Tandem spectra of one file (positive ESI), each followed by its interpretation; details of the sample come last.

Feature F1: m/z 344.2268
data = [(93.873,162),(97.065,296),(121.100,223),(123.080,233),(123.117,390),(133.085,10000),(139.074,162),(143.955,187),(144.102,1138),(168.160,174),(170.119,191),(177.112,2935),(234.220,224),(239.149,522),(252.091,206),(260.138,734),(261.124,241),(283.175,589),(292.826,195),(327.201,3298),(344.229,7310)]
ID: Precursor loses NH3 to 327.201. Small ions: 144.102 C7H14NO2+, 133.085 C6H13O3+. Commonly read as 133.085 (polyethylene glycol unit), though other structures fit. Elutes at 3.5 min.

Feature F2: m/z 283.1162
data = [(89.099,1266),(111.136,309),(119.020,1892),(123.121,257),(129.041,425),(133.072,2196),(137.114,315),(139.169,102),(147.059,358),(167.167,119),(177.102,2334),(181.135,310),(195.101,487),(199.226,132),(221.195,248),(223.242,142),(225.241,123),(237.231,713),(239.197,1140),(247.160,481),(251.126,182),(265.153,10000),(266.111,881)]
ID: Ion formula probably C14H19O6+. A better scan would help confirm this. Much of the strong signal is not assigned to this ion. Elutes at 3.5 min.

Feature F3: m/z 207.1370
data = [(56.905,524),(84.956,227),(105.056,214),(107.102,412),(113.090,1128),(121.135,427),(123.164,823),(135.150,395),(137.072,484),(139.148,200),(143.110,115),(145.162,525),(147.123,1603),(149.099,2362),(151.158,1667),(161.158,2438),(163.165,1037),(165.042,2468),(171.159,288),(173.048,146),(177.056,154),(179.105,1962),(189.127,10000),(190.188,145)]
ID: Composition C13H19O2+; not identified further. Much of the strong signal is not assigned to this ion. Elutes at 3.5 min.

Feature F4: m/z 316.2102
data = [(102.091,2057,"C5H12NO+"),(115.038,89),(123.116,594,"C9H15+"),(128.107,113,"C7H14NO+"),(159.065,203,"C7H11O4+"),(176.091,881,"C7H14NO4+"),(184.169,160,"C11H22NO+"),(216.122,2734,"C10H18NO4+"),(260.149,81),(275.174,83),(316.211,10000,"C16H30NO5+ (precursor)")]
ID: Tentatively COC(=O)CCC(=O)OCCN1C(C)(C)CC(O)CC1(C)C or a related isomer (C16H29NO5, [M+H]+). Class: Fatty Acyls. (p = 0.52). Elutes at 3.5 min.
Candidates for C16H29NO5 [M+H]+, with the chance of each: COC(=O)CCC(=O)OCCN1C(C)(C)CC(O)CC1(C)C: 0.37; C=C(CC(=O)OC)OOCCN1C(C)(C)CC(O)CC1(C)C: 0.07; COC(=O)CCC(=O)OCCN1C(C)(C)CCC(O)C1(C)C: 0.05; none of these: 0.51

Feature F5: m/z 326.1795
data = [(89.084,401),(133.059,1824),(177.155,571),(221.093,3352),(243.179,113),(268.221,134),(280.297,108),(281.180,188),(291.197,134),(294.195,223),(309.155,10000,"C13H25O8+ loss of NH3")]
ID: Tentatively 1,3,6,9,12,15,18-heptaoxacycloicosan-2-one, O=C1OCCOCCOCCOCCOCCOCCO1 (C13H24O8, [M+NH4]+). A better scan would help confirm this. (p = 0.64). Elutes at 3.5 min.
Candidates for C13H24O8 [M+NH4]+, with the chance of each: 1,3,6,9,12,15,18-heptaoxacycloicosan-2-one, O=C1OCCOCCOCCOCCOCCOCCO1: 0.64; 1,4,7,10,13,16-hexaoxacyclooctadecane-2-carboxylic acid, O=C(O)C1COCCOCCOCCOCCOCCO1: 0.05; none of these: 0.31

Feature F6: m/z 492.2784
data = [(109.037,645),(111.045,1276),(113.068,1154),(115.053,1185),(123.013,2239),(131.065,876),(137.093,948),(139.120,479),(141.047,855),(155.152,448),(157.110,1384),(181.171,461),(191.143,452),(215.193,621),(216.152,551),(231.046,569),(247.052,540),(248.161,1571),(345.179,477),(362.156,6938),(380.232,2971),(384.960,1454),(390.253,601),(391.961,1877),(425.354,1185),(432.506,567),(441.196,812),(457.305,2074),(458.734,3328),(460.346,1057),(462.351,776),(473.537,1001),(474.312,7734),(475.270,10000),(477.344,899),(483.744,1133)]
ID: Composition C23H42NO10+; not identified further. A better scan would help confirm this. Much of the strong signal is not assigned to this ion. Elutes at 3.5 min.

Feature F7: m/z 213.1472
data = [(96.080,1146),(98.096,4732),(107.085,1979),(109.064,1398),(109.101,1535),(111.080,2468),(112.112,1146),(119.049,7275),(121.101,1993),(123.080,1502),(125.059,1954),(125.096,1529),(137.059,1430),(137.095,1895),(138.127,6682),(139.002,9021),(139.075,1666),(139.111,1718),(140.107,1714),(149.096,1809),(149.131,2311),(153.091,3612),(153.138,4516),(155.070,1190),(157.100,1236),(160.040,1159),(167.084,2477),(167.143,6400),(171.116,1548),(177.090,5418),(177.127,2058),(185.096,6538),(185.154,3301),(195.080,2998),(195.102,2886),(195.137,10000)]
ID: Ion formula probably C12H21O3+. A better scan would help confirm this. Elutes at 3.6 min.

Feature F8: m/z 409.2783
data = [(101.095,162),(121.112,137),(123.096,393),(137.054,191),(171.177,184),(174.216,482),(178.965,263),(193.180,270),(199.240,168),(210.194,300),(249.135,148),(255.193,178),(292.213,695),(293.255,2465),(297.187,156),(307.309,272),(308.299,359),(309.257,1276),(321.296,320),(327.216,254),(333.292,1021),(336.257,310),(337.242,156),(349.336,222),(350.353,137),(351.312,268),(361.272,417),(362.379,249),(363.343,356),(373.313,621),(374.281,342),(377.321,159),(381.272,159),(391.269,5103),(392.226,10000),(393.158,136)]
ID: Ion formula probably C21H37N4O4+. This ion alone may not settle the call. Much of the strong signal is not assigned to this ion. Elutes at 3.7 min.

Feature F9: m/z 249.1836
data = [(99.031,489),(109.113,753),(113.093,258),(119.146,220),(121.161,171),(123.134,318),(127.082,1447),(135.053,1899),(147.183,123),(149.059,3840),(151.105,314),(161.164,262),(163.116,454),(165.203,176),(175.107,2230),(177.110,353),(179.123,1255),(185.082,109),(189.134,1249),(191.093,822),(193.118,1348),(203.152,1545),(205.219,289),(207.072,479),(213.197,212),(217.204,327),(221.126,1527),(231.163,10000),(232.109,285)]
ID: Ion formula probably C16H25O2+. A better scan would help confirm this. Much of the strong signal is not assigned to this ion. Elutes at 3.7 min.

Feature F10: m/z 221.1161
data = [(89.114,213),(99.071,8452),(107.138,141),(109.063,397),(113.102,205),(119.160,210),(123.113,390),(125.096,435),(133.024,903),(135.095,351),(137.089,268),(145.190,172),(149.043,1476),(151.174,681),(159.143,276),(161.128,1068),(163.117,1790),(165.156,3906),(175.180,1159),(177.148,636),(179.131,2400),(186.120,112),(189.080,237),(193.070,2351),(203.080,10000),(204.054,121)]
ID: Composition C13H17O3+; not identified further. A better scan would help confirm this. Much of the strong signal is not assigned to this ion. Elutes at 3.7 min.

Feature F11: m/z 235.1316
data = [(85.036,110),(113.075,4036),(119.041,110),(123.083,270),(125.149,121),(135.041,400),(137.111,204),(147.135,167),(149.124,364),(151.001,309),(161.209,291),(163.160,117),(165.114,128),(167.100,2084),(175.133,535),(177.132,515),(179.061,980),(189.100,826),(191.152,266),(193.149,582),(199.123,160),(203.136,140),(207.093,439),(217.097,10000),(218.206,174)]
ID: Composition C14H19O3+; not identified further. A better scan would help confirm this. Much of the strong signal is not assigned to this ion. Elutes at 3.7 min.

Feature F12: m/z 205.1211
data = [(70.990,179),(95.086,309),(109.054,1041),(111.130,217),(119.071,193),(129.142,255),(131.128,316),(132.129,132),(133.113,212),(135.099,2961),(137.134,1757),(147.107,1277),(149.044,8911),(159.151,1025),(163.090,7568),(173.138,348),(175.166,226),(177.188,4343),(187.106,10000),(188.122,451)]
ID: Composition C13H17O2+; not identified further. A better scan would help confirm this. Much of the strong signal is not assigned to this ion. Elutes at 3.8 min.

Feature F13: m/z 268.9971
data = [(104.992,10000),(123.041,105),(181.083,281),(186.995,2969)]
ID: Likely salt cluster ion: C6H9O6Na4+. A better scan would help confirm this. (p = 0.95). Elutes at 3.8 min.

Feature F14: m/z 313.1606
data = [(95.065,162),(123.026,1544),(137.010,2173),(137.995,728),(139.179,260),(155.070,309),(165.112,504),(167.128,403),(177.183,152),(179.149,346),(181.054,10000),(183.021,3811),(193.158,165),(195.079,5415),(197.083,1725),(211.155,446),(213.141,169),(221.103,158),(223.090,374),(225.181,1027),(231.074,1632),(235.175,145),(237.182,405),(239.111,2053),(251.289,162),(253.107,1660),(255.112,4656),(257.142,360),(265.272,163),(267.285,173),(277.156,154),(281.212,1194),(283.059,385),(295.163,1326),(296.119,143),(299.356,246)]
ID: Ion formula probably C14H26NaO6+. A better scan would help confirm this. Much of the strong signal is not assigned to this ion. Elutes at 3.8 min.

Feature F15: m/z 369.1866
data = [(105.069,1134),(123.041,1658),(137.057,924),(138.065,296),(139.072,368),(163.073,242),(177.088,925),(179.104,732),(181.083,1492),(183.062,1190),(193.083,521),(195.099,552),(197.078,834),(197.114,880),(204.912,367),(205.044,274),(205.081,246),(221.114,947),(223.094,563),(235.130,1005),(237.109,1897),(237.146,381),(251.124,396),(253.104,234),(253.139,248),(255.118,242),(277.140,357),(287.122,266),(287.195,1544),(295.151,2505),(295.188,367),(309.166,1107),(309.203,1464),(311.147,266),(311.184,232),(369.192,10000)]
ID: Precursor loses C2H4O2 to 309.166, C2H2O3 to 295.188, C5H8O4 to 237.146. Small ions: 105.069 C8H9+. Candidate ion formulas, none certain: C17H30NaO7+ 0.22. Elutes at 3.9 min.

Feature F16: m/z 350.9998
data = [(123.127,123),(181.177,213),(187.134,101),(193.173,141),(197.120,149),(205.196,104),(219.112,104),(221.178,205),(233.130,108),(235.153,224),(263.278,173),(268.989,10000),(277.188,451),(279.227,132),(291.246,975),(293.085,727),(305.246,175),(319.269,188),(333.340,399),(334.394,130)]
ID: Likely salt cluster ion: C8H12O8Na5+. A better scan would help confirm this. (p = 0.95). Elutes at 3.9 min.

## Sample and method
Sample origin: Homo sapiens
Acquired on: LTQ Orbitrap Velos
Extract: MPLEx chloroform phase (lipids)
Material: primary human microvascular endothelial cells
Time: 36 h
Method: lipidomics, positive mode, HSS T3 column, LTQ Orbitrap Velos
Treatment: mock infection
Project: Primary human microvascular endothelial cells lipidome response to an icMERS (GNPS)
